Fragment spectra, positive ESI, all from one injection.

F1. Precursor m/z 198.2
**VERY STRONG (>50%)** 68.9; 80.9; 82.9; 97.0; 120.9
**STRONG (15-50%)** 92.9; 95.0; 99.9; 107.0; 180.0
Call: Tentative composition C12H24NO+. This spectrum alone may not be enough to confirm it. RT 4190 s. CE 35.

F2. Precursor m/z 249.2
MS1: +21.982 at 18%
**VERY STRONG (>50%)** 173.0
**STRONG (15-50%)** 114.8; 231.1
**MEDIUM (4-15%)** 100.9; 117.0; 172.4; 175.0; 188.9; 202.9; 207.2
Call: Tentative composition C13H29O4+. This spectrum alone may not be enough to confirm it. RT 4191 s. CE 35.

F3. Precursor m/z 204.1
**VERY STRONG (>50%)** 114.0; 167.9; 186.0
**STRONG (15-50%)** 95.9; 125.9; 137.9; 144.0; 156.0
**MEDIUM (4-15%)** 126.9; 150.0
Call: Tentative composition C8H14NO5+. This spectrum alone may not be enough to confirm it. RT 4191 s. CE 35.

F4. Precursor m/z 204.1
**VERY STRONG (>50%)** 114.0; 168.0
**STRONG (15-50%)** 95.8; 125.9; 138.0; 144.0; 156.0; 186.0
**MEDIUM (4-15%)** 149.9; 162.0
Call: Tentative composition C8H14NO5+. This spectrum alone may not be enough to confirm it. RT 4196 s. CE 35.

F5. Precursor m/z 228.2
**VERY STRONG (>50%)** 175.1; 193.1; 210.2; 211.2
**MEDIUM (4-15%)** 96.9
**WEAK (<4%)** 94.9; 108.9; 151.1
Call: Tentative composition C13H26NO2+. This spectrum alone may not be enough to confirm it. RT 4203 s. CE 35.

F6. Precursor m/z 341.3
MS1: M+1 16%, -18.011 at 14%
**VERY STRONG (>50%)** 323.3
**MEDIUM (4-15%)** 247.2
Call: Tentative composition C23H33O2+. This spectrum alone may not be enough to confirm it. RT 4210 s. CE 35.

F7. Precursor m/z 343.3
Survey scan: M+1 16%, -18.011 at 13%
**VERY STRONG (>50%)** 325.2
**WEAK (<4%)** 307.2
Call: Tentative composition C20H39O2S+. This spectrum alone may not be enough to confirm it. RT 4213 s. CE 35.

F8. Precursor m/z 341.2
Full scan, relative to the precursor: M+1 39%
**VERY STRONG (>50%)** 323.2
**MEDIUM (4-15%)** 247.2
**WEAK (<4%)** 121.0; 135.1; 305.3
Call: Tentative composition C23H33O2+. This spectrum alone may not be enough to confirm it. RT 4213 s. CE 35.

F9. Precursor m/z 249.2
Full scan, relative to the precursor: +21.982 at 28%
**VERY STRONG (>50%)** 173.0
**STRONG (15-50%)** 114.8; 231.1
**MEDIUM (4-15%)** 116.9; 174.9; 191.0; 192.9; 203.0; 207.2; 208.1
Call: Tentative composition C13H29O4+. This spectrum alone may not be enough to confirm it. RT 4217 s. CE 35.

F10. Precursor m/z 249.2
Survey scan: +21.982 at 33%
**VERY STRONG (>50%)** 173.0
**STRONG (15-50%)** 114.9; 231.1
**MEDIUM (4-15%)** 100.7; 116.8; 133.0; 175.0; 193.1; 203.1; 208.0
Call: Tentative composition C13H29O4+. This spectrum alone may not be enough to confirm it. RT 4228 s. CE 35.

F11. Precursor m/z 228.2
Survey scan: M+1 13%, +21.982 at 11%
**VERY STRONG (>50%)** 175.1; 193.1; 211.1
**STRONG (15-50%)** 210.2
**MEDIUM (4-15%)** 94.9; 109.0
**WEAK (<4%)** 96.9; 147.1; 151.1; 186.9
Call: Tentative composition C13H26NO2+. This spectrum alone may not be enough to confirm it. RT 4232 s. CE 35.

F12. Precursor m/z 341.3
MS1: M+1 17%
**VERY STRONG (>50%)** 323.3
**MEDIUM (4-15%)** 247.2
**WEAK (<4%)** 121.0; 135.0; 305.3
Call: Tentative composition C23H33O2+. This spectrum alone may not be enough to confirm it. RT 4236 s. CE 35.

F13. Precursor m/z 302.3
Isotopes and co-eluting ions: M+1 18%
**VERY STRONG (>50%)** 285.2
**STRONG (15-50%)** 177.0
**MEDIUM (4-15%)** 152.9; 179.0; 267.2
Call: Tentative composition C18H40NO2+. This spectrum alone may not be enough to confirm it. RT 4236 s. CE 35.

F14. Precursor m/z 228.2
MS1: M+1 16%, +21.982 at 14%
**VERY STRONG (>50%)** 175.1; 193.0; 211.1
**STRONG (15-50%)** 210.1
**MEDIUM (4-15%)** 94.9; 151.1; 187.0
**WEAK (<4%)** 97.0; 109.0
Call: Tentative composition C13H26NO2+. This spectrum alone may not be enough to confirm it. RT 4237 s. CE 35.

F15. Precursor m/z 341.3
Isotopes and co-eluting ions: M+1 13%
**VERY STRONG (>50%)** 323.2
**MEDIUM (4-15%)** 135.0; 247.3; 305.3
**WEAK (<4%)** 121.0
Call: Tentative composition C23H33O2+. This spectrum alone may not be enough to confirm it. RT 4240 s. CE 35.

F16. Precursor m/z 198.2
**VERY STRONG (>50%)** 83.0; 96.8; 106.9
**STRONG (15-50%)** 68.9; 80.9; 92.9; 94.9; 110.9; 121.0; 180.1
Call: Tentative composition C12H24NO+. This spectrum alone may not be enough to confirm it. RT 4241 s. CE 35.

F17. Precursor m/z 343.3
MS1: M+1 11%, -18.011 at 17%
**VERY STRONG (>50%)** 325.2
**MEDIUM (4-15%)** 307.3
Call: Tentative composition C20H39O2S+. This spectrum alone may not be enough to confirm it. RT 4244 s. CE 35.

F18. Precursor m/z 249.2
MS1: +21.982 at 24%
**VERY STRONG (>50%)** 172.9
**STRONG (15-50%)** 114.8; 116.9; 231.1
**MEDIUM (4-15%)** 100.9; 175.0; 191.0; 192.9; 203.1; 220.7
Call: Tentative composition C13H29O4+. This spectrum alone may not be enough to confirm it. RT 4251 s. CE 35.

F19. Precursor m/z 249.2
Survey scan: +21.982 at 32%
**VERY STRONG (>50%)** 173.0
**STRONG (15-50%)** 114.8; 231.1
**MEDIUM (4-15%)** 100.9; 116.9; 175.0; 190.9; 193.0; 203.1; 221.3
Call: Tentative composition C13H29O4+. This spectrum alone may not be enough to confirm it. RT 4255 s. CE 35.

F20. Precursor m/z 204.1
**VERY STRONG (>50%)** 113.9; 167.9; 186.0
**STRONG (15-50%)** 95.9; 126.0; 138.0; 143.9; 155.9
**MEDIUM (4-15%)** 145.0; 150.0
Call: Tentative composition C8H14NO5+. This spectrum alone may not be enough to confirm it. RT 4255 s. CE 35.

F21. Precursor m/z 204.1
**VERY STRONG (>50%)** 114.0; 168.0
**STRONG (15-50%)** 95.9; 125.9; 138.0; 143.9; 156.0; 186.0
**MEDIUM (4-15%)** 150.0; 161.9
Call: Tentative composition C8H14NO5+. This spectrum alone may not be enough to confirm it. RT 4259 s. CE 35.

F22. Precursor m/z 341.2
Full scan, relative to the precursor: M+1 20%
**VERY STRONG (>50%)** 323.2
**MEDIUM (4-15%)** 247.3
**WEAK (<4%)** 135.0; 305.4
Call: Tentative composition C23H33O2+. This spectrum alone may not be enough to confirm it. RT 4269 s. CE 35.

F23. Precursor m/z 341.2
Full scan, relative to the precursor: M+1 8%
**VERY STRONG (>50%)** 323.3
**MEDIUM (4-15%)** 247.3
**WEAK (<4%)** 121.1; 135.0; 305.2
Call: Tentative composition C23H33O2+. This spectrum alone may not be enough to confirm it. RT 4272 s. CE 35.

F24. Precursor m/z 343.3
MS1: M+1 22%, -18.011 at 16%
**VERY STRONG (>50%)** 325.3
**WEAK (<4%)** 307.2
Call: Tentative composition C20H39O2S+. This spectrum alone may not be enough to confirm it. RT 4272 s. CE 35.

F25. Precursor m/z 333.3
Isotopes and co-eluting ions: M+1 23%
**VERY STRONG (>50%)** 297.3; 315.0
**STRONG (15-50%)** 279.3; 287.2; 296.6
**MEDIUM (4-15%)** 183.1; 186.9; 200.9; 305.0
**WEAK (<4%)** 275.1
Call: Tentative composition C18H37O5+. This spectrum alone may not be enough to confirm it. RT 4276 s. CE 35.

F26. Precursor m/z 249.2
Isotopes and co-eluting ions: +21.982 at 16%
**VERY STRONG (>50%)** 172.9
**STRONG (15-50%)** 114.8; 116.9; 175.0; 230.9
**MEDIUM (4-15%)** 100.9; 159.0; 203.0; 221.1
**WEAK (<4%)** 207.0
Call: Tentative composition C13H29O4+. This spectrum alone may not be enough to confirm it. RT 4280 s. CE 35.

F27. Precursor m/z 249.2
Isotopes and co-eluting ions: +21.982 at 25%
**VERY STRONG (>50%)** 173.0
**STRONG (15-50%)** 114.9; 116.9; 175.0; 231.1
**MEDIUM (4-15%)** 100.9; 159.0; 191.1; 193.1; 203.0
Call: Tentative composition C13H29O4+. This spectrum alone may not be enough to confirm it. RT 4284 s. CE 35.

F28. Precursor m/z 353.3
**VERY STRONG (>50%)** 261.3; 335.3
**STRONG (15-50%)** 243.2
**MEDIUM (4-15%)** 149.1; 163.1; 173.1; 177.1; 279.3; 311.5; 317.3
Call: Tentative composition C21H37O4+. This spectrum alone may not be enough to confirm it. RT 4289 s. CE 35.

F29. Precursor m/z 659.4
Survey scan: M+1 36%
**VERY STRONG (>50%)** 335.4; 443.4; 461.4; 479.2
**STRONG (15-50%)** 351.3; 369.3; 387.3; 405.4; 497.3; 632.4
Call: Tentative composition C33H55O13+. This spectrum alone may not be enough to confirm it. RT 4293 s. CE 35.

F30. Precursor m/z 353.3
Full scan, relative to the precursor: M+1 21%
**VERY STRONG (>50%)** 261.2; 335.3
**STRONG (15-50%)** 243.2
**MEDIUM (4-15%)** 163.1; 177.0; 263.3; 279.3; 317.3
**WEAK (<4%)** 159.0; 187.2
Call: Tentative composition C21H37O4+. This spectrum alone may not be enough to confirm it. RT 4296 s. CE 35.

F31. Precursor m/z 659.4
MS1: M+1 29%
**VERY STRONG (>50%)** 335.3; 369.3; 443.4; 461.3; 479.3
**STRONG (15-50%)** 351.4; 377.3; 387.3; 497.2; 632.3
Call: Tentative composition C33H55O13+. This spectrum alone may not be enough to confirm it. RT 4299 s. CE 35.

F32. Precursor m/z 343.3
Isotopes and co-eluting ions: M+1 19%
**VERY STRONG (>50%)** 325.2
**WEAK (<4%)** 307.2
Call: Tentative composition C20H39O2S+. This spectrum alone may not be enough to confirm it. RT 4300 s. CE 35.

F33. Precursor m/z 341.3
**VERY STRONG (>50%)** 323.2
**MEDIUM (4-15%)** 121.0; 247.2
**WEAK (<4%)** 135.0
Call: Tentative composition C23H33O2+. This spectrum alone may not be enough to confirm it. RT 4302 s. CE 35.

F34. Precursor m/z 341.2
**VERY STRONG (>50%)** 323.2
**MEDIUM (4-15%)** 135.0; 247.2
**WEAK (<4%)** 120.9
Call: Tentative composition C23H33O2+. This spectrum alone may not be enough to confirm it. RT 4310 s. CE 35.

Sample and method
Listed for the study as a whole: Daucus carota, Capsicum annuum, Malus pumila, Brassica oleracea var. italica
Acquired on: LTQ-FT (Thermo Fisher Scientific)
Sample metadata: isolate: KDRI2022_SE62_KP010; tissue: peeled fruit; organism: Citrus unshiu
Dataset: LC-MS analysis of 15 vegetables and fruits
